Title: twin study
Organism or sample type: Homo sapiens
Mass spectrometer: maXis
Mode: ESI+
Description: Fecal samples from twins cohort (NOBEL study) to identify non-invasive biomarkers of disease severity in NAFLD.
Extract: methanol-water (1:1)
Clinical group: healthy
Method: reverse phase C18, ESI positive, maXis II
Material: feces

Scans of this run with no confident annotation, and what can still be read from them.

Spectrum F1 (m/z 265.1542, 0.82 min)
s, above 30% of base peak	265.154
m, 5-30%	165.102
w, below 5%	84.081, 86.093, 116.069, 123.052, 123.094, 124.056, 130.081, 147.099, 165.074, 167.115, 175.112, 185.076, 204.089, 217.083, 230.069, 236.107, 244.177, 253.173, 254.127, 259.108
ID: Tentative composition C14H21N2O3+.
Assigned peaks: 265.154 = C14H21N2O3+ precursor | 175.112 = C12H15O+ | 165.102 = C9H13N2O+ | 84.081 = C5H10N+

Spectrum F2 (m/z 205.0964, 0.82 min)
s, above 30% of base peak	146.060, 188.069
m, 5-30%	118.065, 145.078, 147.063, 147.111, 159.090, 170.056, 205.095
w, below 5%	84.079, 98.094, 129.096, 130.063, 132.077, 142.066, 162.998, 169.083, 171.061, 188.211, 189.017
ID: [M+H]+ of C11H12N2O2, probably Tryptophan, NC(Cc1c[nH]c2ccccc12)C(=O)O. A better scan would help confirm this.
Chance of each structure for C11H12N2O2 [M+H]+: 0.81 Tryptophan, NC(Cc1c[nH]c2ccccc12)C(=O)O | 0.19 other
Assigned peaks: 205.095 = C11H13N2O2+ precursor | 188.069 = C11H10NO2+ | 159.090 = C10H11N2+ tryptophan immonium | 146.060 = C9H8NO+ | 118.065 = C8H8N+ (piece *c1c[nH]c2ccccc12)

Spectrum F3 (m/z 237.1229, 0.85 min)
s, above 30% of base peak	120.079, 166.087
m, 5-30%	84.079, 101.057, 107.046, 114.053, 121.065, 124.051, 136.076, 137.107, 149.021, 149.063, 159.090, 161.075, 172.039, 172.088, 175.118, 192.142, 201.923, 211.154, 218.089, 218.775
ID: Tentatively Ala-phe, CC(N)C(=O)NC(Cc1ccccc1)C(=O)O or a related isomer (C12H16N2O3, [M+H]+). Likely class: Carboxylic acids and derivatives.
Chance of each structure for C12H16N2O3 [M+H]+: 0.44 Ala-phe, CC(N)C(=O)NC(Cc1ccccc1)C(=O)O | 0.17 beta-Ala-Phe, NCCC(=O)NC(Cc1ccccc1)C(=O)O | 0.39 other
Assigned peaks: 159.090 = C10H11N2+ | 137.107 = C8H13N2+ | 136.076 = C8H10NO+ | 121.065 = C8H9O+ | 120.079 = C8H10N+ | 84.079 = C5H10N+

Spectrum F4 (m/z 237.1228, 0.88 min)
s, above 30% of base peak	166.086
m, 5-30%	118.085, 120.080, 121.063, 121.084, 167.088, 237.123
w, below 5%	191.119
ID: C12H17N2O3+; most likely C12H16N2O3 as [M+H]+. No structure assigned. Likely class: Carboxylic acids and derivatives.
Chance of each structure for C12H16N2O3 [M+H]+: 0.09 Ala-phe, CC(N)C(=O)NC(Cc1ccccc1)C(=O)O | 0.06 beta-Ala-Phe, NCCC(=O)NC(Cc1ccccc1)C(=O)O | 0.85 other
Assigned peaks: 237.123 = C12H17N2O3+ precursor | 166.086 = C9H12NO2+ | 121.063 = C8H9O+ | 120.080 = C8H10N+

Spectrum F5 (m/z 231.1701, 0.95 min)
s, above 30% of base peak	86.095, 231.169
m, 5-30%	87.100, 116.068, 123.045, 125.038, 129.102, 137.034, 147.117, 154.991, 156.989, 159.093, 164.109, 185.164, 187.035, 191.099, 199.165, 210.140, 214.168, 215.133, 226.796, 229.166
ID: C11H23N2O3+; most likely C11H22N2O3 as [M+H]+. No structure assigned.

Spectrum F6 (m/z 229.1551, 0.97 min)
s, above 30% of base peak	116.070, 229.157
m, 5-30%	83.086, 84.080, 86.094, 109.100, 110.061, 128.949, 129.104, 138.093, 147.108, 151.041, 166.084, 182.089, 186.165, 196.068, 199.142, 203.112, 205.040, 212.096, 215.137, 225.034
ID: C11H21N2O3+; most likely C11H20N2O3 as [M+H]+. No structure assigned. Likely class: Carboxylic acids and derivatives.
Assigned peaks: 116.070 = C5H10NO2+ | 84.080 = C5H10N+ | 83.086 = C6H11+

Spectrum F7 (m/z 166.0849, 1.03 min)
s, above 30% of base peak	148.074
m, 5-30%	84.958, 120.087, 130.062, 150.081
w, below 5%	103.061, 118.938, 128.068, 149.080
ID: Tentative composition C9H12NO2+. A better scan would help confirm this.

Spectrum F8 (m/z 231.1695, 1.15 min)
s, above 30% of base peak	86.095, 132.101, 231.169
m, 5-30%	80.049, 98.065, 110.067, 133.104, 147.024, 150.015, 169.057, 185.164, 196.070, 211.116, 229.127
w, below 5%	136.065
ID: C11H23N2O3+; most likely C11H22N2O3 as [M+H]+. No structure assigned.

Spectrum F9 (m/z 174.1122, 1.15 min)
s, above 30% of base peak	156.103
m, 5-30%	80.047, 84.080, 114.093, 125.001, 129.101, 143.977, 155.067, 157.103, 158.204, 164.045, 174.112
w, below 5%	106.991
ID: The ion is C8H16NO3+.

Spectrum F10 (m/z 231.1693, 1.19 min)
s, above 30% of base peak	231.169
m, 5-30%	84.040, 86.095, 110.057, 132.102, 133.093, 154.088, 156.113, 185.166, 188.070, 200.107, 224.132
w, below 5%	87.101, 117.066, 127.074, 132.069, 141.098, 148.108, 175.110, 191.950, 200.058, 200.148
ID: Tentative composition C11H23N2O3+. A better scan would help confirm this.

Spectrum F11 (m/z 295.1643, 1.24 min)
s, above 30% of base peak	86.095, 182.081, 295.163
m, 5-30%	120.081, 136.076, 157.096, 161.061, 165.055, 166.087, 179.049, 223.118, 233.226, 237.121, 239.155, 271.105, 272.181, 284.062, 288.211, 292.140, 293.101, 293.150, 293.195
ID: Tentatively H-Leu-Tyr-OH, CC(C)CC(N)C(=O)NC(Cc1ccc(O)cc1)C(=O)O or a related isomer (C15H22N2O4, [M+H]+).

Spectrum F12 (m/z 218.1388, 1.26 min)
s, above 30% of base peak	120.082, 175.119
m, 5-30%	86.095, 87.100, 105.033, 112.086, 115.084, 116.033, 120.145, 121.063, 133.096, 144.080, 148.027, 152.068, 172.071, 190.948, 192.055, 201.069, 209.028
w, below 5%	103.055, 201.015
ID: The ion is C10H20NO4+. A better scan would help confirm this.

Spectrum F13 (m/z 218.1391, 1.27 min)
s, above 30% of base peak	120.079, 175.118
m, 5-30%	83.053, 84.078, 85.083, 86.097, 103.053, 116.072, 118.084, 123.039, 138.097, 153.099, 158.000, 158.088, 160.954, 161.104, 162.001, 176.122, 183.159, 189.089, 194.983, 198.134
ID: Tentative composition C10H20NO4+. A better scan would help confirm this.

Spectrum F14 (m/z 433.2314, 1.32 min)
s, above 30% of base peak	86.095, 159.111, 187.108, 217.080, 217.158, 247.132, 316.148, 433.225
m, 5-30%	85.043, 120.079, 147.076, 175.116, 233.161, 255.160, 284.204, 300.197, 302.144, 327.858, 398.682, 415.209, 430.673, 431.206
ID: Small ions: 147.076 C5H11N2O3+, 120.079 C8H10N+. Possible markers: 120.079 (phenylalanine immonium).

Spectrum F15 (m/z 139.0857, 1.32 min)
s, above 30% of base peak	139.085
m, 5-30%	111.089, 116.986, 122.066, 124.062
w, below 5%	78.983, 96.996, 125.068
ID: The ion is C7H11N2O+. A better scan would help confirm this.
